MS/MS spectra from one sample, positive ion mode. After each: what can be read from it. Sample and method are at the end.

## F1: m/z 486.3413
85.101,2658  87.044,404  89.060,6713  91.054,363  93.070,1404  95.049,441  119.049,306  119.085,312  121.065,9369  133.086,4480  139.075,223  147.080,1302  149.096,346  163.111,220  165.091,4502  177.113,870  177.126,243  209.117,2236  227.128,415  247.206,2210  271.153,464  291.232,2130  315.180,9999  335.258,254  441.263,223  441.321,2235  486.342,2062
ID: Likely formula C26H44O7 ([M+NH4]+, ion C26H48NO7+). (p = 0.74). It comes off at 6.9 min.
Ranked candidates for C26H44O7 [M+NH4]+: CCCCCCCCCc1ccc(OCCOCCOCCOCCOCCC(=O)O)cc1 (0.13); something else (0.87)
Assigned peaks: 486.342: C26H48NO7+ precursor; 441.321: C25H45O6+ loss of CH3NO; 315.180: C16H27O6+; 291.232: C19H31O2+; 271.153: C14H23O5+; 247.206: C17H27O+; 227.128: C12H19O4+; 209.117: C12H17O3+; 165.091: C10H13O2+; 147.080: C10H11O+; 121.065: C8H9O+; 95.049: C6H7O+; 93.070: C7H9+; 87.044: C4H7O2+; 85.101: C6H13+

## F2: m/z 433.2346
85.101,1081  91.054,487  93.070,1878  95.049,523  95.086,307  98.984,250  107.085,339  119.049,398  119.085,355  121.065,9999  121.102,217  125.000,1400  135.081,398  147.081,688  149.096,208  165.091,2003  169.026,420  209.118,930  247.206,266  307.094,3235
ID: Formula candidates: C21H38O7P+, score 0.69; C26H34NaO4+, score 0.11. Top candidate: [M+H]+ of C21H37O7P. If C21H38O7P+: peaks explained: 307.094 C12H20O7P+, 209.118 C12H17O3+, 169.026 C4H10O5P+, 165.091 C10H13O2+, 147.081 C10H11O+, 125.000 C2H6O4P+, 121.065 C8H9O+, 95.049 C6H7O+, 93.070 C7H9+, 91.054 C7H7+, 85.101 C6H13+. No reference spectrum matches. It comes off at 5.5 min.

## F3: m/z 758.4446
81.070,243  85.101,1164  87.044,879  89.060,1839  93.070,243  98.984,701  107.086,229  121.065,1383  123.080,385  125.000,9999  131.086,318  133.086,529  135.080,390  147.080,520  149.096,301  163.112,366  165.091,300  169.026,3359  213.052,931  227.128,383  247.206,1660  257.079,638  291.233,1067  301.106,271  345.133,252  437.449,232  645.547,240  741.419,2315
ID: Tentatively CCCCCCCCCc1ccc(OCCOCCOCCOCCOCCOCCOCCOCCOCCOCCOP(=O)(O)O)cc1 or a related isomer (C35H65O14P, [M+NH4]+). (p = 0.52). It comes off at 5.8 min.
Ranked candidates for C35H65O14P [M+NH4]+: CCCCCCCCCc1ccc(OCCOCCOCCOCCOCCOCCOCCOCCOCCOCCOP(=O)(O)O)cc1 (0.32); CCCCCCCCCc1ccccc1OCCOCCOCCOCCOCCOCCOCCOCCOCCOCCOP(=O)(O)O (0.11); something else (0.57)
Assigned peaks: 741.419: C35H66O14P+ loss of NH3; 291.233: C19H31O2+; 257.079: C8H18O7P+; 247.206: C17H27O+; 213.052: C6H14O6P+; 169.026: C4H10O5P+; 147.080: C10H11O+; 133.086: C6H13O3+; 125.000: C2H6O4P+; 121.065: C8H9O+; 98.984: H4O4P+; 89.060: C4H9O2+; 87.044: C4H7O2+; 85.101: C6H13+

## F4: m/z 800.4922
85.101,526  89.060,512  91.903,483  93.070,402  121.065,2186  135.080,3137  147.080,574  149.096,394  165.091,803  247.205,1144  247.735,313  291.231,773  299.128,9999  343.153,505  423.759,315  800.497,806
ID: Low-mass fragments fit 121.065 C8H9O+, 89.060 C4H9O2+, 85.101 C6H13+. No confident formula. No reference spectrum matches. It comes off at 7.6 min.

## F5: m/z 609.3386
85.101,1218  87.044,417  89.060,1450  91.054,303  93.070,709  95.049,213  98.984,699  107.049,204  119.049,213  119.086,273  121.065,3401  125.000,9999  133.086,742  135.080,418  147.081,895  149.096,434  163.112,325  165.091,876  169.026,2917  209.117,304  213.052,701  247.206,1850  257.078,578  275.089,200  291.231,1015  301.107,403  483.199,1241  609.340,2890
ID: Low-mass fragments fit 133.086 C6H13O3+, 121.065 C8H9O+, 93.070 C7H9+, 89.060 C4H9O2+, 85.101 C6H13+. Formula candidates: C34H50NaO8+, score 0.16. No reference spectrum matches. It comes off at 5.7 min.

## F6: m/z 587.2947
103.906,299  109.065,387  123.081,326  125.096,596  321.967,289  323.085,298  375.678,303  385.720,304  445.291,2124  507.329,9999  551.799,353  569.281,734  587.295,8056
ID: Losses from the precursor: HPO3 to 507.329. Low-mass fragments fit 125.096 C8H13O+. No confident formula. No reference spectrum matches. It comes off at 5.7 min.

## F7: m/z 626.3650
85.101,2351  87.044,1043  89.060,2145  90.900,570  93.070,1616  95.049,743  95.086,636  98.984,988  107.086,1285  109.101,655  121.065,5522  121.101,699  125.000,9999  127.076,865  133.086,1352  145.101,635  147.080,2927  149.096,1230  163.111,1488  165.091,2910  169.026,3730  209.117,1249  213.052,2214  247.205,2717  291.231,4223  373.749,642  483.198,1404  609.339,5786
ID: Losses from the precursor: NH3 to 609.339. Low-mass fragments fit 163.111 C11H15O+, 149.096 C10H13O+, 145.101 C11H13+, 133.086 C6H13O3+, 127.076 C7H11O2+, 121.101 C9H13+, 121.065 C8H9O+, 109.101 C8H13+, 107.086 C8H11+, 95.086 C7H11+, 95.049 C6H7O+, 93.070 C7H9+, 89.060 C4H9O2+, 87.044 C4H7O2+, 85.101 C6H13+. Formula candidates: C29H57NO11P+, score 0.24; C34H53NNaO8+, score 0.15; C31H57KNO9+, score 0.10. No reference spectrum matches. It comes off at 5.6 min.

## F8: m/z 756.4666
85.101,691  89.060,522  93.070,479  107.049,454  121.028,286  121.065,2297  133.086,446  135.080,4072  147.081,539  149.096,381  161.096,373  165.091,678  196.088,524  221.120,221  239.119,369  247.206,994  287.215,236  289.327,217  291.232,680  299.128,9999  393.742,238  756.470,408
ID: Low-mass fragments fit 165.091 C10H13O2+, 121.065 C8H9O+, 89.060 C4H9O2+, 85.101 C6H13+. Formula candidates: C36H71NO13P+, score 0.30; C43H66NO10+, score 0.19. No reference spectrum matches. It comes off at 7.6 min.

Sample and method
Organism listed for the study: Homo sapiens
Acquired on: Q Exactive
Run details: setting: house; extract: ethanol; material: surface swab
Dataset: Homechem LCMS data
Repository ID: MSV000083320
